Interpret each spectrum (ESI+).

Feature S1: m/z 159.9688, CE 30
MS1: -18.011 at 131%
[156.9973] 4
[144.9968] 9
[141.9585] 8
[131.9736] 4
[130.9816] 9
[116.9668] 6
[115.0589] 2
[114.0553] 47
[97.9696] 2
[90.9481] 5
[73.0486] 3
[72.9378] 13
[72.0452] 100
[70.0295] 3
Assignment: Reads as inorganic or metal-containing ion. This scan alone may not settle the call. Retention 1589 s.

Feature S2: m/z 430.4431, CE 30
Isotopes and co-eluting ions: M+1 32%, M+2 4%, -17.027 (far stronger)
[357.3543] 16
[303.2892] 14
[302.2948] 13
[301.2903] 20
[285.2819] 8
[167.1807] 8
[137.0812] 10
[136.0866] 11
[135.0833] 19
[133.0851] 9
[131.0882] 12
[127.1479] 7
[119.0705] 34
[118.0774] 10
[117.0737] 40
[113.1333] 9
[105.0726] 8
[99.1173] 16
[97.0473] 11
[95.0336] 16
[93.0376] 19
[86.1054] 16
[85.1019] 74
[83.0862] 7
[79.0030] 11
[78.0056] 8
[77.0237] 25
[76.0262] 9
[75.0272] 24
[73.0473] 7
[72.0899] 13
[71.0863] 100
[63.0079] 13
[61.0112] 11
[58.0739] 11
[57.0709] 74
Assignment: Small ions: 137.0812 C5H13O4+, 119.0705 C5H11O3+, 113.1333 C8H17+, 99.1173 C7H15+, 85.1019 C6H13+, 83.0862 C6H11+, 77.0237 C2H5O3+. Retention 1588 s.

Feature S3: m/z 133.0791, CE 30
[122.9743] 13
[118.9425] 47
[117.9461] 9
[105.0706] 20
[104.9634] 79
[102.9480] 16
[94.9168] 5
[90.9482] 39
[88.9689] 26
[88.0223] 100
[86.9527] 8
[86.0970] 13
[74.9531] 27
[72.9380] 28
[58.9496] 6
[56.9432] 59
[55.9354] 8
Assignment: Best ion formula, uncertain: C5H13N2S+. Some main peaks are unassigned, so the spectrum may be mixed. The spectrum may be mixed. Retention 1585 s.

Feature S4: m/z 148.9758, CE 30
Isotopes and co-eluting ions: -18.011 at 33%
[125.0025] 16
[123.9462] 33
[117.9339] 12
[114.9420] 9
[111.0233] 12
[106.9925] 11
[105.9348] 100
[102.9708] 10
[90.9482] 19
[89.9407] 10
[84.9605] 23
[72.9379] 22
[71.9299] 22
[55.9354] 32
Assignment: Reads as inorganic or metal-containing ion. Retention 1585 s.

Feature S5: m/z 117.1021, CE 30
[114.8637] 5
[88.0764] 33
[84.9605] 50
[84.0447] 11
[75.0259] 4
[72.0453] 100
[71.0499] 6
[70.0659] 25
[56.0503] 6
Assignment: Likely formula C5H12N2O ([M+H]+, ion C5H13N2O+). The spectrum may be mixed. Retention 1585 s.
Candidates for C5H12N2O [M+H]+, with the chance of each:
- 56% Tetramethylurea, CN(C)C(=O)N(C)C
- 44% something else
Peak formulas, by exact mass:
- m/z 56.0503 C3H6N+ (loss of C2H7NO)
- m/z 70.0659 C4H8N+ (loss of CH5NO)
- m/z 71.0499 C4H7O+ (loss of CH6N2)
- m/z 72.0453 C3H6NO+ (loss of C2H7N)
- m/z 88.0764 C4H10NO+ (loss of CH3N)

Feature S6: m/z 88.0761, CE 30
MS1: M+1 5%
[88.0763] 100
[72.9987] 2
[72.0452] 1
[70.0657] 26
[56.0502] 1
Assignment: The ion is C4H10NO+. Retention 1585 s.
Candidates, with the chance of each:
- 28% Diethanolamine, OCCNCCO as [M+H-H2O]+
- 5% 1,2-dimethylaziridin-2-ol, CN1CC1(C)O as [M+H]+
- 4% 2-(1-Aziridinyl)ethanol, OCCN1CC1 as [M+H]+
- 63% something else
Peak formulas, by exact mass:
- m/z 56.0502 C3H6N+ (loss of CH4O)
- m/z 70.0657 C4H8N+ (loss of H2O)
- m/z 88.0763 C4H10NO+ (precursor)

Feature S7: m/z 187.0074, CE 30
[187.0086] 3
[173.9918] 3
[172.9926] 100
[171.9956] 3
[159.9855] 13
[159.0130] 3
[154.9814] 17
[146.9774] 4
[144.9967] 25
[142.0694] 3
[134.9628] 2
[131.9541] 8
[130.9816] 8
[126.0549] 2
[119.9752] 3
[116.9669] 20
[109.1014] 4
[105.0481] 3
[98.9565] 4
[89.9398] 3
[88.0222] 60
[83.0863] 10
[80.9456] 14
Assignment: Losses from the precursor: CH4O to 154.9814, C2H2O to 144.9967. Retention 1587 s.

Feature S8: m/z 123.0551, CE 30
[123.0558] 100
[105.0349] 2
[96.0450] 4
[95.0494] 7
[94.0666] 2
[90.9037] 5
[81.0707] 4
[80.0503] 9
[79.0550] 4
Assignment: [M+H]+ of C6H6N2O; best candidate, uncertain: Nicotinamide, NC(=O)c1cccnc1. Retention 1586 s.

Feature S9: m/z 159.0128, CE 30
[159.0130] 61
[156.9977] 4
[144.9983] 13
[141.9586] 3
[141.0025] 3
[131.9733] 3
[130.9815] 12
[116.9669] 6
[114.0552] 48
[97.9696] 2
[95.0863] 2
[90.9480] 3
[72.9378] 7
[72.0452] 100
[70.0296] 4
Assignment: Reads as inorganic or metal-containing ion. This scan alone may not settle the call. Retention 1588 s.

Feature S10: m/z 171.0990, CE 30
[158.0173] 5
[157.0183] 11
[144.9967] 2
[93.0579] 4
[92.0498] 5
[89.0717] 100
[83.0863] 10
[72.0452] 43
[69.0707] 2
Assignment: Best ion formula, uncertain: C12H12N+. What was isolated is the M+1 isotope of that ion. Retention 1587 s.

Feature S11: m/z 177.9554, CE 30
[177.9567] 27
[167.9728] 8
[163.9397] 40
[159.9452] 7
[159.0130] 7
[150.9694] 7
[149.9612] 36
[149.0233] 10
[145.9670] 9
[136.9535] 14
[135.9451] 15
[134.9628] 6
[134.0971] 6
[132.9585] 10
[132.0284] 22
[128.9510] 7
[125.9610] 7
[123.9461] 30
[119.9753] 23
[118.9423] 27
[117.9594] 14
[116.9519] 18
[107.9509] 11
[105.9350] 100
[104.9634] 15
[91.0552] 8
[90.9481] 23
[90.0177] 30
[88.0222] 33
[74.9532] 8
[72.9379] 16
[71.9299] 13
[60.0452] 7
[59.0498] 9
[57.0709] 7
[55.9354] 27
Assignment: Reads as inorganic or metal-containing ion. Retention 1585 s.

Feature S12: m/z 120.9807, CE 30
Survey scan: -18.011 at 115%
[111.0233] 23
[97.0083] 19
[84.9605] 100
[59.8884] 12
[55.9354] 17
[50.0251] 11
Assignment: Reads as inorganic or metal-containing ion. This scan alone may not settle the call. Retention 1586 s.

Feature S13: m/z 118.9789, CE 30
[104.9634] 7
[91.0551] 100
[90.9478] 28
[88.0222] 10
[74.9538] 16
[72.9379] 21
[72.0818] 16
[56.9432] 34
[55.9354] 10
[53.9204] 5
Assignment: Reads as inorganic or metal-containing ion. Retention 1588 s.

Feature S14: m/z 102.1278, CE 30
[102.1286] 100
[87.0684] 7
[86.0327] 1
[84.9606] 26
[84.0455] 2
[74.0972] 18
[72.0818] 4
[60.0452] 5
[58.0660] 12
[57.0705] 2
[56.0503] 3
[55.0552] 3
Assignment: Best ion formula, uncertain: C6H16N+. Retention 1587 s.

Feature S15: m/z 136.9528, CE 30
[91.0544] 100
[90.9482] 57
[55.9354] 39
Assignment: Reads as inorganic or metal-containing ion. Retention 1587 s.

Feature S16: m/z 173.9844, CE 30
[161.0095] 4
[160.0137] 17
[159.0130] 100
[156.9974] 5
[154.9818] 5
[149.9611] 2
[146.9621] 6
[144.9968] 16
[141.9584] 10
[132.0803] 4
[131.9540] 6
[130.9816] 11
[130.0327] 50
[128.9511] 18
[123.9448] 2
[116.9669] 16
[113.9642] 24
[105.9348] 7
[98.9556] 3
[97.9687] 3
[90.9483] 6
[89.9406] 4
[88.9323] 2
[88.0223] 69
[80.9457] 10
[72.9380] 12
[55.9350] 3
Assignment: Reads as inorganic or metal-containing ion. Retention 1588 s.

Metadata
Source: Homo sapiens
Mass spectrometer: Agilent 6545 QTOF
Preparation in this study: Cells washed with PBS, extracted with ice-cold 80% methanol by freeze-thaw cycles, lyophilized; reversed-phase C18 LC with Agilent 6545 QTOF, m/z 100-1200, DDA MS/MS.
Genotype: control (empty vector)
Strain: MDA-MB-231
Extract: 80% methanol
Material: breast cancer cells
This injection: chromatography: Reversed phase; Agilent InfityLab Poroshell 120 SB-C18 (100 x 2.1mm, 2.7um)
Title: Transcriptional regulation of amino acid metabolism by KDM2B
